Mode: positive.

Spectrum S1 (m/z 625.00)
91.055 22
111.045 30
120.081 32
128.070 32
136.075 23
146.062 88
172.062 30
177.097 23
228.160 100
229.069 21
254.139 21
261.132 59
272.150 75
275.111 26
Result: Reads as inorganic or metal-containing ion. A better scan would help confirm this. (p = 0.78). Retention 2.7 min.

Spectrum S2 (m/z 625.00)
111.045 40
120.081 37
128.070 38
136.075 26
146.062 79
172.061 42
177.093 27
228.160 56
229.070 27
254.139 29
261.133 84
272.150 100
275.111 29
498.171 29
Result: Reads as inorganic or metal-containing ion. A better scan would help confirm this. (p = 0.78). Retention 2.7 min.

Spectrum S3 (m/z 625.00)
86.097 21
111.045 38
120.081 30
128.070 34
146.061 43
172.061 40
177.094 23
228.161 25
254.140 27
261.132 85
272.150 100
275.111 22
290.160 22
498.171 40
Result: Reads as inorganic or metal-containing ion. A better scan would help confirm this. (p = 0.78). Retention 2.7 min.

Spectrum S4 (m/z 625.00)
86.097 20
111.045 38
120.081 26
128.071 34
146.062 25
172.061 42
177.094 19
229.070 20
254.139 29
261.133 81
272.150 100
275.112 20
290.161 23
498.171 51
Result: Reads as inorganic or metal-containing ion. A better scan would help confirm this. (p = 0.78). Retention 2.7 min.

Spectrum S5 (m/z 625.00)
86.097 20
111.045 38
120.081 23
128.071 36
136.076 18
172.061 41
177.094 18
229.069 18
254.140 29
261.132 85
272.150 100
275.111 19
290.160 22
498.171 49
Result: Reads as inorganic or metal-containing ion. A better scan would help confirm this. (p = 0.78). Retention 2.7 min.

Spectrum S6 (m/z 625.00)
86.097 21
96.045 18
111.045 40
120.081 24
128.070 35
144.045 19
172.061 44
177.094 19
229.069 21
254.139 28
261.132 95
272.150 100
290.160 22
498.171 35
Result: Reads as inorganic or metal-containing ion. A better scan would help confirm this. (p = 0.78). Retention 2.7 min.

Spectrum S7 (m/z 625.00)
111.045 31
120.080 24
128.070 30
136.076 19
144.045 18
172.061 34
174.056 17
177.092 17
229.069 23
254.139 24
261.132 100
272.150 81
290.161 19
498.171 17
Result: Reads as inorganic or metal-containing ion. A better scan would help confirm this. (p = 0.78). Retention 2.7 min.

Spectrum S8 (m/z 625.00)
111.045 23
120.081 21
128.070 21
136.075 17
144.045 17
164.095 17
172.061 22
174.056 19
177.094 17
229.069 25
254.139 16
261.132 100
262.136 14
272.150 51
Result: Reads as inorganic or metal-containing ion. A better scan would help confirm this. (p = 0.78). Retention 2.7 min.

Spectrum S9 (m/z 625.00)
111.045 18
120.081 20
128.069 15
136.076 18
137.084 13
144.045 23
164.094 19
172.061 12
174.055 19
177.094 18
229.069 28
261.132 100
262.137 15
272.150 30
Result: Reads as inorganic or metal-containing ion. A better scan would help confirm this. (p = 0.78). Retention 2.7 min.

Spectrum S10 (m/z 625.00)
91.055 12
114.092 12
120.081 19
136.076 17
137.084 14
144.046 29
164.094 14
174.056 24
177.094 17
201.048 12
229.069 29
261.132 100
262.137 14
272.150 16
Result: Reads as inorganic or metal-containing ion. A better scan would help confirm this. (p = 0.78). Retention 2.7 min.

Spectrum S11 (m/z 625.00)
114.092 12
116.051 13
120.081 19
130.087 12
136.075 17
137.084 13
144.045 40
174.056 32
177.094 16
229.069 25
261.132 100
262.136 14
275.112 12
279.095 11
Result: Reads as inorganic or metal-containing ion. A better scan would help confirm this. (p = 0.78). Retention 2.8 min.

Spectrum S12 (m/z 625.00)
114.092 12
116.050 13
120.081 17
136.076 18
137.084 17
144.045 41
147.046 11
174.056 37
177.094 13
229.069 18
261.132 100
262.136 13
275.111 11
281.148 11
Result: Reads as inorganic or metal-containing ion. A better scan would help confirm this. (p = 0.78). Retention 2.8 min.

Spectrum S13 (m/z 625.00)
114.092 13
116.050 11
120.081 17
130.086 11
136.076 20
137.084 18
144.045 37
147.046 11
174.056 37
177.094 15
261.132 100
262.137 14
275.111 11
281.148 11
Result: Reads as inorganic or metal-containing ion. A better scan would help confirm this. (p = 0.78). Retention 2.8 min.

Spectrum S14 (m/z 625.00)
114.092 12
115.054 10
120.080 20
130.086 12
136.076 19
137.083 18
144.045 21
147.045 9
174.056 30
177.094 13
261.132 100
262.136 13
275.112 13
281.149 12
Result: Reads as inorganic or metal-containing ion. A better scan would help confirm this. (p = 0.78). Retention 2.8 min.

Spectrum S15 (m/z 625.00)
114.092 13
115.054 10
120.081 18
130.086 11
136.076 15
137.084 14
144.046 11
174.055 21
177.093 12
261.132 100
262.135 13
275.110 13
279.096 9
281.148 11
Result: Reads as inorganic or metal-containing ion. A better scan would help confirm this. (p = 0.78). Retention 2.8 min.

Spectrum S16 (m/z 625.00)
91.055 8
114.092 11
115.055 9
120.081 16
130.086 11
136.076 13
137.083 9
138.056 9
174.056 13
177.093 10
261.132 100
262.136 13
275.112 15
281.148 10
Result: Reads as inorganic or metal-containing ion. A better scan would help confirm this. (p = 0.78). Retention 2.8 min.

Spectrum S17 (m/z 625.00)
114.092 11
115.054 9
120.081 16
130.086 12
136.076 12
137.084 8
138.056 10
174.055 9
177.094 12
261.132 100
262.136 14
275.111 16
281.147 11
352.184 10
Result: Reads as inorganic or metal-containing ion. A better scan would help confirm this. (p = 0.78). Retention 2.8 min.

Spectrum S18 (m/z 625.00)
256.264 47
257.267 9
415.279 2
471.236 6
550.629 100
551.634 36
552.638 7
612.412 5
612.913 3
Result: Reads as siloxane background ion. A better scan would help confirm this. (p = 0.93). Retention 12.4 min.

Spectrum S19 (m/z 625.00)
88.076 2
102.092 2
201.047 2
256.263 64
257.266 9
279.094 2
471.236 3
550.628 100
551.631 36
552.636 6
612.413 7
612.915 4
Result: Reads as siloxane background ion. A better scan would help confirm this. (p = 0.93). Retention 12.4 min.

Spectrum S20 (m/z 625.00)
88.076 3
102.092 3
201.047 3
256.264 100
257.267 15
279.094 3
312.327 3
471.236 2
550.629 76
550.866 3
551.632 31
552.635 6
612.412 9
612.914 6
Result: Reads as siloxane background ion. A better scan would help confirm this. (p = 0.93). Retention 12.5 min.

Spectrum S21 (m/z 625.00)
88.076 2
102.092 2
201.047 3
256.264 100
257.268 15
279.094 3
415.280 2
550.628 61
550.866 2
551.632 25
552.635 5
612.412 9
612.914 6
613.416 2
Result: Reads as siloxane background ion. A better scan would help confirm this. (p = 0.93). Retention 12.5 min.

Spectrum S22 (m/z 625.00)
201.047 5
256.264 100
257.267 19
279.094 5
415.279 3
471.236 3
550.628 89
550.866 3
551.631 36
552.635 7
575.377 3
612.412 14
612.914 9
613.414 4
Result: Reads as siloxane background ion. A better scan would help confirm this. (p = 0.93). Retention 12.5 min.

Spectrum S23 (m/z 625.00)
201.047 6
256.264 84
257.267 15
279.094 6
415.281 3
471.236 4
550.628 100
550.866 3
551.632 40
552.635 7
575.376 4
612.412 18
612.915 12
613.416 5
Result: Reads as siloxane background ion. A better scan would help confirm this. (p = 0.93). Retention 12.5 min.

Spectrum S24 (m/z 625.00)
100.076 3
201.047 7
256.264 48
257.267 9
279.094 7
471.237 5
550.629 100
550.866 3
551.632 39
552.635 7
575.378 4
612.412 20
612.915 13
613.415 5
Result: Reads as siloxane background ion. A better scan would help confirm this. (p = 0.93). Retention 12.5 min.

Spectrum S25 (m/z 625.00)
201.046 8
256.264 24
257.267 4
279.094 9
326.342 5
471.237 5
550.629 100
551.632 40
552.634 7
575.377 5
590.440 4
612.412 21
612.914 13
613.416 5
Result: Reads as siloxane background ion. A better scan would help confirm this. (p = 0.93). Retention 12.5 min.

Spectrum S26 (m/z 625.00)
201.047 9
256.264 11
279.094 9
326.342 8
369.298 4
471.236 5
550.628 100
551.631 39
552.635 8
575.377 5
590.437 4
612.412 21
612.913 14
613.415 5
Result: Reads as siloxane background ion. A better scan would help confirm this. (p = 0.93). Retention 12.5 min.

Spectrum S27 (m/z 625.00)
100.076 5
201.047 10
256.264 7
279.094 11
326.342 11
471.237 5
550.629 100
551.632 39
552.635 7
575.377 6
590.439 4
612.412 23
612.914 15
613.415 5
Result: Reads as siloxane background ion. A better scan would help confirm this. (p = 0.93). Retention 12.5 min.

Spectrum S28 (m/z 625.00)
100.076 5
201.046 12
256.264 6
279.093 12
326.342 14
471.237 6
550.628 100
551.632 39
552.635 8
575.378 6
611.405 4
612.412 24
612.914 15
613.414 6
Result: Reads as siloxane background ion. A better scan would help confirm this. (p = 0.93). Retention 12.5 min.

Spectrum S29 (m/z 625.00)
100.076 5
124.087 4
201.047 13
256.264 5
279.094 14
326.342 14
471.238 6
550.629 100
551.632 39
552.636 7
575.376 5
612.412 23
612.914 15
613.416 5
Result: Reads as siloxane background ion. A better scan would help confirm this. (p = 0.93). Retention 12.5 min.

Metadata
Source given for the study: cover crops
Material: root exudate
Setting: hydroponic
Method: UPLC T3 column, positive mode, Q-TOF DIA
Title: CoverCrop RootExudates LCMS/MS DIA
